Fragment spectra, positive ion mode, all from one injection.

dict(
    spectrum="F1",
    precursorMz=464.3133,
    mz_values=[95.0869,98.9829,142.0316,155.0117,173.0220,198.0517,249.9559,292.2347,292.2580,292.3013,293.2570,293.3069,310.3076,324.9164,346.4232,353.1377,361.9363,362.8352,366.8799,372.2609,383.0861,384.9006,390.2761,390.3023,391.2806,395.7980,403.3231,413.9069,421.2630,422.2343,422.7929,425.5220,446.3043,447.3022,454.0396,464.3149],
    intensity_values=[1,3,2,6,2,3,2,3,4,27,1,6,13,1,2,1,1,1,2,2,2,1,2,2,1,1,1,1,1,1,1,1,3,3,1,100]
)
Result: Fragments: 292.3013 C20H38N+, 155.0117 C3H8O5P+. Likely the lipid LPE O-18:2 (C23H46NO6P, [M+H]+). Estimated probability 0.74. Retention 4.5 min.

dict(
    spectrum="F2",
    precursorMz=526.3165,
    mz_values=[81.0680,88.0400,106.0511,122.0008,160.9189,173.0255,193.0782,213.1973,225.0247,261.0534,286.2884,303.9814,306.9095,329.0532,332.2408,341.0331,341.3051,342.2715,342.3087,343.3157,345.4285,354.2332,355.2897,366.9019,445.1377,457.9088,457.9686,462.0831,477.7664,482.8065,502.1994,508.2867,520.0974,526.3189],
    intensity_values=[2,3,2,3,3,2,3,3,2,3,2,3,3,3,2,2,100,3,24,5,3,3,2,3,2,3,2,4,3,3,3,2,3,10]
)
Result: Best ion formula, uncertain: C24H49NO9P+. Likely class: Glycerophospholipids. Estimated probability 0.80. Retention 4.7 min.

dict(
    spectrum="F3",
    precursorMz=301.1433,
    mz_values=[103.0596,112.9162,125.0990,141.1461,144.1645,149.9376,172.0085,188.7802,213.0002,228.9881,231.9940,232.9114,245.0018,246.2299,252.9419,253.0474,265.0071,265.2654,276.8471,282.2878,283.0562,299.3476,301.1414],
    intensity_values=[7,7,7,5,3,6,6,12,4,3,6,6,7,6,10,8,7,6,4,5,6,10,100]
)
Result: Best ion formula, uncertain: C16H22NaO4+. This scan alone may not settle the call. Retention 4.7 min.

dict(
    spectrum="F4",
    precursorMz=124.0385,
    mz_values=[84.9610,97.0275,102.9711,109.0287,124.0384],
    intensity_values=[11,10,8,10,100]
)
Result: Best ion formula, uncertain: C6H6NO2+. This scan alone may not settle the call. Retention 4.8 min.

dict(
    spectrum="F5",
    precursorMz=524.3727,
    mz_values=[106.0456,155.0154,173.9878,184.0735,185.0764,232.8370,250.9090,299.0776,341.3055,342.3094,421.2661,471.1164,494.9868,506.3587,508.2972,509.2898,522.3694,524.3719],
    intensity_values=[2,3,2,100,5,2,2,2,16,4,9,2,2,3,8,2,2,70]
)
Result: Ion formula C26H55NO7P+; adduct and structure open. Likely class: Glycerophospholipids. This scan alone may not settle the call. Estimated probability 0.98. Retention 4.9 min.

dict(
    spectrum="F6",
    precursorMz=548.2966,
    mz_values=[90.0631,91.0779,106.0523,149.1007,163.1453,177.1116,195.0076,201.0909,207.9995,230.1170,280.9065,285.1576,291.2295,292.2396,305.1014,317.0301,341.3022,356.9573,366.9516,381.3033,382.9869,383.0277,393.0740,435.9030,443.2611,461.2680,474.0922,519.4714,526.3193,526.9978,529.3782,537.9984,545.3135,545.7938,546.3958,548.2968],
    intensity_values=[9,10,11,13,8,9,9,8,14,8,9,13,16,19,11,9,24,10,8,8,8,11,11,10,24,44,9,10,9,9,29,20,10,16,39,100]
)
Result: Fragments: 305.1014 C9H22O9P+, 291.2295 C17H32NaO2+. Tentatively the lipid LPS 18:0 (C24H48NO9P, [M+Na]+). Retention 5.0 min.

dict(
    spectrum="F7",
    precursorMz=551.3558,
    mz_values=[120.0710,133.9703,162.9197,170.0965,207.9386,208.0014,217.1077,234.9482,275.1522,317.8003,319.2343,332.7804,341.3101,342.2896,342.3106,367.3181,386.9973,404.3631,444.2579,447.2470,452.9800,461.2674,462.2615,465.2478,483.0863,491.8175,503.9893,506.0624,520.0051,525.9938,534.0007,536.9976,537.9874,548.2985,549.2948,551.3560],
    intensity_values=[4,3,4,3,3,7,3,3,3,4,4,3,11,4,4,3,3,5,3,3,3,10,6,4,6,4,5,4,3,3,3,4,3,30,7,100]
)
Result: Best ion formula, uncertain: C29H52NaO8+. This ion alone may not settle the call. Retention 5.0 min.

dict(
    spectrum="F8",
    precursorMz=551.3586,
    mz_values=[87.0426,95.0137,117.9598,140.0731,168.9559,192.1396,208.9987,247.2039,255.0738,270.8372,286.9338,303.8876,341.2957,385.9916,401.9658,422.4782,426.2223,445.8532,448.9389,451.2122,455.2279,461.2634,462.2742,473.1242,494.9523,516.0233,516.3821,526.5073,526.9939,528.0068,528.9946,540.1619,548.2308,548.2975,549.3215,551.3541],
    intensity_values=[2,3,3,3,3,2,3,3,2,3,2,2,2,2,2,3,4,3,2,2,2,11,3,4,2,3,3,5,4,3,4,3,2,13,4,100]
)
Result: Best ion formula, uncertain: C29H52NaO8+. This ion alone may not settle the call. Retention 5.0 min.

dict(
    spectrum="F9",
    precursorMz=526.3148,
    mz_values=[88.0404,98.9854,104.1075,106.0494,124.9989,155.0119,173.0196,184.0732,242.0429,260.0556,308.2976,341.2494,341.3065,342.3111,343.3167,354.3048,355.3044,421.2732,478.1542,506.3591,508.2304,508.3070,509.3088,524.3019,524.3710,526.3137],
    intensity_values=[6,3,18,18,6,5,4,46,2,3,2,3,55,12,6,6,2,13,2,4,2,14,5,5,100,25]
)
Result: Peaks explained: 341.3065 C21H41O3+, 184.0732 C5H15NO4P+. Ion formula C24H49NO9P+; adduct and structure open. Likely class: Glycerophospholipids. Estimated probability 1.00. Retention 5.0 min.

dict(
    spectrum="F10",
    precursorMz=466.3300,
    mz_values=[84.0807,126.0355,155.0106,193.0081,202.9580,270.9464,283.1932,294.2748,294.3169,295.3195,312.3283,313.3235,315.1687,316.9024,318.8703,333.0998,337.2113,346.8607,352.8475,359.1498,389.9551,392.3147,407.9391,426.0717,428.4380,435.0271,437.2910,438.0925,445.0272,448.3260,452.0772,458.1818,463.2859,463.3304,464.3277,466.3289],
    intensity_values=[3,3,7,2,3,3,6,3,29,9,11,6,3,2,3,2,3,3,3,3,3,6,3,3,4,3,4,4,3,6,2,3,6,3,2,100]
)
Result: Main product ions: 312.3283 C20H42NO+, 294.3169 C20H40N+, 155.0106 C3H8O5P+. Tentatively the lipid LPE O-18:1 (C23H48NO6P, [M+H]+). Estimated probability 0.64. Retention 5.2 min.

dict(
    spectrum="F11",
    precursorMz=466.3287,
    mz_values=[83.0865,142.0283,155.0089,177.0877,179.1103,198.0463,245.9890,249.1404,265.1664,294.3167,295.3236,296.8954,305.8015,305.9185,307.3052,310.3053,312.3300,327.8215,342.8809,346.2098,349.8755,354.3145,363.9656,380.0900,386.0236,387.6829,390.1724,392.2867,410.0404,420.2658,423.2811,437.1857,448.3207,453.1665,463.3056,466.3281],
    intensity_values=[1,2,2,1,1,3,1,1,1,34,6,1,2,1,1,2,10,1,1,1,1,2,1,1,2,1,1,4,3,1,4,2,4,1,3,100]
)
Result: Fragments: 448.3207 C23H47NO5P+, 294.3167 C20H40N+. Tentatively the lipid LPE O-18:1 (C23H48NO6P, [M+H]+). Estimated probability 0.66. Retention 5.3 min.

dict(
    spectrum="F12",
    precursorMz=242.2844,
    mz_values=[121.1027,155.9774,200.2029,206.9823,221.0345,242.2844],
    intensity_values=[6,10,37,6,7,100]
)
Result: Ion formula C16H36N+; adduct and structure open. Retention 5.3 min.

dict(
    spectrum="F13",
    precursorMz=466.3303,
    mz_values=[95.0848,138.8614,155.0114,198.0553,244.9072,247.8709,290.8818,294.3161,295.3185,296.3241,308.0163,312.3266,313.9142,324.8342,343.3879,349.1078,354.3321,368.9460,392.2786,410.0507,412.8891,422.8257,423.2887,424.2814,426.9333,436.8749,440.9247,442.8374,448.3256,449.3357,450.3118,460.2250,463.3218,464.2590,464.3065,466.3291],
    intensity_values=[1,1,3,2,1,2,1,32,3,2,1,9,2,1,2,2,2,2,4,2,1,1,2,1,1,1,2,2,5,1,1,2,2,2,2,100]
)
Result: Main product ions: 312.3266 C20H42NO+, 294.3161 C20H40N+, 155.0114 C3H8O5P+. Likely the lipid LPE O-18:1 (C23H48NO6P, [M+H]+). Estimated probability 0.74. Retention 5.3 min.

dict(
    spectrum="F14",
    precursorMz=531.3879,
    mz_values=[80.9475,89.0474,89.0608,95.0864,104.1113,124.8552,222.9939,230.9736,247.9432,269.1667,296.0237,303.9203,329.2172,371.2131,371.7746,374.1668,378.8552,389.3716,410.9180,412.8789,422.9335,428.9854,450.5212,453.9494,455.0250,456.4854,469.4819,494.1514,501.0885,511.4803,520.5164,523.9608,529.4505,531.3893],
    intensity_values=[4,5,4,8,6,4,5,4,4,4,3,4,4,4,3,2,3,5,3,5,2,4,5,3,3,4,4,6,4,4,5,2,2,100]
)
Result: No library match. No formula scored well. Retention 5.8 min.

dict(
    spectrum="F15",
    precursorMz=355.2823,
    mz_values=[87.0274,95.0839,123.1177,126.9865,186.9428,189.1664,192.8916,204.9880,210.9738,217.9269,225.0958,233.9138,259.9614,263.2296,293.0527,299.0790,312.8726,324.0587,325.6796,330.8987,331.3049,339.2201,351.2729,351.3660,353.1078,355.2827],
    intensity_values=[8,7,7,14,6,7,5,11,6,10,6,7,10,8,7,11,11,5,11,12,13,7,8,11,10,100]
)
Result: Best ion formula, uncertain: C21H39O4+. This scan alone may not settle the call. Retention 5.8 min.

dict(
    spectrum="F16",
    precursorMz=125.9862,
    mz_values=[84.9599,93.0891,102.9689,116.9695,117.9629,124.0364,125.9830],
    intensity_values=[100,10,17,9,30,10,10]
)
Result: Likely inorganic or metal-containing ion. This scan alone may not settle the call. Estimated probability 0.57. Retention 5.9 min.

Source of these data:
MS platform: maXis
Study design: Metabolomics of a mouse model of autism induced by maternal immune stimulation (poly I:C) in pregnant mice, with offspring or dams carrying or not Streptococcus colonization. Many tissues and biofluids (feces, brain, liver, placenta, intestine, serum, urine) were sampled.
Run type: pooled QC
Project: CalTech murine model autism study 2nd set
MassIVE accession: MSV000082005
